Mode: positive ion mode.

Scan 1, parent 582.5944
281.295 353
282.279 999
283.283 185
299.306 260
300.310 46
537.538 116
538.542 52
Likely N-[2-(hexadecanoylamino)ethyl]octadecanamide, CCCCCCCCCCCCCCCCCC(=O)NCCNC(=O)CCCCCCCCCCCCCCC or a close isomer (C36H72N2O2, [M+NH4]+). Eluted at 451 s.
Candidates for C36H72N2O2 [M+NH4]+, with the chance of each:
- 72% N-[2-(hexadecanoylamino)ethyl]octadecanamide, CCCCCCCCCCCCCCCCCC(=O)NCCNC(=O)CCCCCCCCCCCCCCC
- 28% something else
Peak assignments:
- 281.295 C18H37N2+
- 282.279 C18H36NO+
- 299.306 C18H39N2O+
- 537.538 C34H69N2O2+

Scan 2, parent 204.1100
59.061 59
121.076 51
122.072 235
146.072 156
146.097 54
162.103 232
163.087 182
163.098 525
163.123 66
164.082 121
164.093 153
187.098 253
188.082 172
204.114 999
Small ions: 163.098 C8H11N4+, 122.072 C6H8N3+, 121.076 C7H9N2+, 59.061 C2H7N2+. No formula scored well. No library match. Eluted at 439 s.

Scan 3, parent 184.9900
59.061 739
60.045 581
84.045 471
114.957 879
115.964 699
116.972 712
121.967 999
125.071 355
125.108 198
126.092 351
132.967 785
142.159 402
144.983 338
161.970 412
No formula scored well. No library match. Eluted at 430 s.

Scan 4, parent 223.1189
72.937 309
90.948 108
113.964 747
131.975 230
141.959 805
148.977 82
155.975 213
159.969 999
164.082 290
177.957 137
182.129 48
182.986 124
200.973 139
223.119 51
Ion formula probably C9H19O6+. Some main peaks are unassigned, so the spectrum may be mixed. Eluted at 411 s.

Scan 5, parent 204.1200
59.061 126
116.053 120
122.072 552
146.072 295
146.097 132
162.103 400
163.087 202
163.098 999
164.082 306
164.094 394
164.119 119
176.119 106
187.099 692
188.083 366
No formula scored well. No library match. Eluted at 417 s.

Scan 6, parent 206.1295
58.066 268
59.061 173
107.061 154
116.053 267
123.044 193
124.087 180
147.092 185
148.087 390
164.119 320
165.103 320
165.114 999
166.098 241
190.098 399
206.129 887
Precursor loses C2H2O to 164.119. Small ions: 166.098 C8H12N3O+, 165.114 C8H13N4+, 165.103 C9H13N2O+, 164.119 C9H14N3+, 148.087 C8H10N3+, 147.092 C9H11N2+, 124.087 C6H10N3+, 107.061 C6H7N2+, 59.061 C2H7N2+, 58.066 C3H8N+. No formula scored well. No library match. Eluted at 458 s.

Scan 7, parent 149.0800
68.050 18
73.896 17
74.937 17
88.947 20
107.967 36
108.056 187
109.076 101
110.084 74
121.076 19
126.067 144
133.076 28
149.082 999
Small ions: 68.050 C4H6N+. No formula scored well. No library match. Eluted at 391 s.

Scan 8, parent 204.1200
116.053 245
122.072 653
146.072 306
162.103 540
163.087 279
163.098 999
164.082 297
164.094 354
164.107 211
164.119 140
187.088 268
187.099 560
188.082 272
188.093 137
No formula scored well. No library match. Eluted at 459 s.

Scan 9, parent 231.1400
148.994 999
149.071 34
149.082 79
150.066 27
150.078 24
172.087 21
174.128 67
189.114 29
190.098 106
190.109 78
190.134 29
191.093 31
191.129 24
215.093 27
No formula scored well. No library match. Eluted at 427 s.

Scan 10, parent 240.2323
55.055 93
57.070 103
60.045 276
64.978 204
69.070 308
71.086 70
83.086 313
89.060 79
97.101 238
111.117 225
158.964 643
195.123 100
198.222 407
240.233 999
The ion is C15H30NO+. Eluted at 411 s.
Peak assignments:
- 55.055 C4H7+
- 57.070 C4H9+
- 60.045 C2H6NO+
- 69.070 C5H9+
- 71.086 C5H11+
- 83.086 C6H11+
- 97.101 C7H13+
- 111.117 C8H15+
- 198.222 C13H28N+
- 240.233 C15H30NO+ precursor

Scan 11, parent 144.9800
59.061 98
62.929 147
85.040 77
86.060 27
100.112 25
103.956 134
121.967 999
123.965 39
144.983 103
No formula scored well. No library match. Eluted at 451 s.

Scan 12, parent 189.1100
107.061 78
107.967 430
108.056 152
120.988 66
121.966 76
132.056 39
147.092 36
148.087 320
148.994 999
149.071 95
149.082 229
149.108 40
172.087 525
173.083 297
Small ions: 108.056 C5H6N3+, 107.061 C6H7N2+. No formula scored well. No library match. Eluted at 427 s.

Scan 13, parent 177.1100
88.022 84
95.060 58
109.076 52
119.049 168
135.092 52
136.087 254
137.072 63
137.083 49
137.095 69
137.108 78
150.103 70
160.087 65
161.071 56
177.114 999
Small ions: 109.076 C6H9N2+, 95.060 C5H7N2+. No formula scored well. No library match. Eluted at 416 s.

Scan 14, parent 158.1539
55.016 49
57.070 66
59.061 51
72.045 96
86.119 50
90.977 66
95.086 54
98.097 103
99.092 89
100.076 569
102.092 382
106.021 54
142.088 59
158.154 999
C9H20NO+; most likely C9H19NO as [M+H]+. No structure assigned. Eluted at 401 s.
Peak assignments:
- 57.070 C4H9+
- 72.045 C3H6NO+
- 95.086 C7H11+
- 98.097 C6H12N+
- 100.076 C5H10NO+
- 102.092 C5H12NO+
- 158.154 C9H20NO+ precursor

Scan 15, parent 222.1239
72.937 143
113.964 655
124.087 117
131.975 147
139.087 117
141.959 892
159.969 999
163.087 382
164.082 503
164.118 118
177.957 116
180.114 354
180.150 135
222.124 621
Precursor loses C2H2O to 180.114. Small ions: 164.118 C9H14N3+, 139.087 C7H11N2O+, 124.087 C6H10N3+. No formula scored well. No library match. Eluted at 412 s.

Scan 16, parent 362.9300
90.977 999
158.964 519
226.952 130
Probably not a sample metabolite as such: salt cluster ion, C2H9O10SNa6+. Eluted at 454 s.

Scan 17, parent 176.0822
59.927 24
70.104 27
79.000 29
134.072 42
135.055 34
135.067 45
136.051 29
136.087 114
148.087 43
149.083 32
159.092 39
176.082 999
Ion formula probably C9H10N3O+. Eluted at 402 s.
Candidates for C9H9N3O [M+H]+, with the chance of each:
- 12% 4-methyl-1,3-dihydropyrido[2,3-b][1,4]diazepin-2-one, CC1=Nc2ncccc2NC(=O)C1
- 88% something else
Peak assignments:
- 134.072 C7H8N3+
- 135.055 C7H7N2O+
- 136.051 C6H6N3O+
- 148.087 C8H10N3+
- 176.082 C9H10N3O+ precursor

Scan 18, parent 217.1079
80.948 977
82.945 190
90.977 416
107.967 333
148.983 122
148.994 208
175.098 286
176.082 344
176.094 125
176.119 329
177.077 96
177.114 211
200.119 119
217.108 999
Precursor loses C2H2O to 175.098. No formula scored well. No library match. Eluted at 414 s.

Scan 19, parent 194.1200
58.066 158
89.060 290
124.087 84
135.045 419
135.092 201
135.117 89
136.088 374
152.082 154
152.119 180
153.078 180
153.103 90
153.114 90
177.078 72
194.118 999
Small ions: 135.117 C10H15+, 89.060 C4H9O2+, 58.066 C3H8N+. Often a marker: 89.060 (polyethylene glycol unit); isomers are possible. No formula scored well. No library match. Eluted at 453 s.

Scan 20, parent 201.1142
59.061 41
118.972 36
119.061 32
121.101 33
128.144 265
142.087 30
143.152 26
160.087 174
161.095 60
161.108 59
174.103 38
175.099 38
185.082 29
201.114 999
Precursor loses HCN to 174.103. Small ions: 174.103 C10H12N3+, 160.087 C9H10N3+, 121.101 C9H13+, 119.061 C7H7N2+, 59.061 C2H7N2+. No formula scored well. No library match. Eluted at 416 s.

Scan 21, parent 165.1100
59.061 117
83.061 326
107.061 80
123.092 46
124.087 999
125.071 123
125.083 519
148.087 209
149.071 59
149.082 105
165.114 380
Small ions: 83.061 C4H7N2+, 59.061 C2H7N2+. No formula scored well. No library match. Eluted at 437 s.

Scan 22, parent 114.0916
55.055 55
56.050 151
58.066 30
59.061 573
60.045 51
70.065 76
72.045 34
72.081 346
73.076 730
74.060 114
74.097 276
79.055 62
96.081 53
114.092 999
C6H12NO+; most likely C6H11NO as [M+H]+. No structure assigned. Eluted at 410 s.

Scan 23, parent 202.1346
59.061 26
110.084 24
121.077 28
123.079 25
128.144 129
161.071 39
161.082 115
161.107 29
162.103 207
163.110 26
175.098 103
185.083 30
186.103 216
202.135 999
Ion formula probably C12H16N3+. The call may need more than this one scan. Eluted at 460 s.
Peak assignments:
- 59.061 C2H7N2+
- 121.077 C7H9N2+
- 123.079 C6H9N3+•
- 161.107 C10H13N2+
- 162.103 C9H12N3+
- 163.110 C9H13N3+•
- 186.103 C11H12N3+
- 202.135 C12H16N3+ precursor

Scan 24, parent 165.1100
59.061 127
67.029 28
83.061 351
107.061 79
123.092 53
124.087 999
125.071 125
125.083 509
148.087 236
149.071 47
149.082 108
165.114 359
Small ions: 83.061 C4H7N2+, 59.061 C2H7N2+. No formula scored well. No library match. Eluted at 460 s.

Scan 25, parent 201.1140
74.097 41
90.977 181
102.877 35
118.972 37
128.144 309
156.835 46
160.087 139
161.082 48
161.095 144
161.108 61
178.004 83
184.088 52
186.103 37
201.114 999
Ion formula probably C11H13N4+. Another ion of the same compound would help confirm this. Eluted at 450 s.

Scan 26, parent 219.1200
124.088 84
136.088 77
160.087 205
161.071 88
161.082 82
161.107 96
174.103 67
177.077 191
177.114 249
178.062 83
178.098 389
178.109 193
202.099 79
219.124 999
No formula scored well. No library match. Eluted at 407 s.

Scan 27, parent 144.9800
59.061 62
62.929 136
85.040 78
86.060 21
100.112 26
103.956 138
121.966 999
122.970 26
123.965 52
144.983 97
No formula scored well. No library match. Eluted at 418 s.

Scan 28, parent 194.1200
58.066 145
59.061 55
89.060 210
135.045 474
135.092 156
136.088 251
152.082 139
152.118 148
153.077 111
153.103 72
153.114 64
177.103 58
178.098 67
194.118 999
Small ions: 89.060 C4H9O2+, 58.066 C3H8N+. Often a marker: 89.060 (polyethylene glycol unit); isomers are possible. No formula scored well. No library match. Eluted at 425 s.

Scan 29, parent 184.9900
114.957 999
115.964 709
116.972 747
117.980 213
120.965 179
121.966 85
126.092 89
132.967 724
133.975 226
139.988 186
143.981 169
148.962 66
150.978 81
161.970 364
Likely inorganic or metal-containing ion. Eluted at 388 s.

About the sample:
Species: Mus musculus
Acquired on: Q Exactive
Study design: Plasma from mice raised for 10 weeks under normal oxygen, intermittent hypoxia or intermittent hypercapnia, as a model of obstructive sleep apnea.
This injection: time: 10 weeks; material: blood plasma
Data set: 2018 Mouse intermittent hypoxia (IH) - Blood plasma
MassIVE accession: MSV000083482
